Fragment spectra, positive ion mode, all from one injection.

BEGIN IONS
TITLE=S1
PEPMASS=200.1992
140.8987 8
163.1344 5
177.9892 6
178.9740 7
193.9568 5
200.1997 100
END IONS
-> Best ion formula, uncertain: C12H26NO+. Observed at 5.6 min.

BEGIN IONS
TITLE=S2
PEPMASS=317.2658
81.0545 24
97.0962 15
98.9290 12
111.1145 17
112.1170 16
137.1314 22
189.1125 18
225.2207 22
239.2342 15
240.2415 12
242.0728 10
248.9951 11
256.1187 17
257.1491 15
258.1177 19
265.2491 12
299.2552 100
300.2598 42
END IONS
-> Best ion formula, uncertain: C18H37O4+. This scan alone may not settle the call. Observed at 5.9 min.

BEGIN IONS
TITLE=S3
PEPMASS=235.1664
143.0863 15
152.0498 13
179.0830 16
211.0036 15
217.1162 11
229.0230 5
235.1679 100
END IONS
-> Best ion formula, uncertain: C15H23O2+. This scan alone may not settle the call. Observed at 5.9 min.

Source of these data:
Sample origin: Staphylococcus aureus
MS platform: maXis
Clinical group: atopic dermatitis
Material: bacterial isolate extract
Extract: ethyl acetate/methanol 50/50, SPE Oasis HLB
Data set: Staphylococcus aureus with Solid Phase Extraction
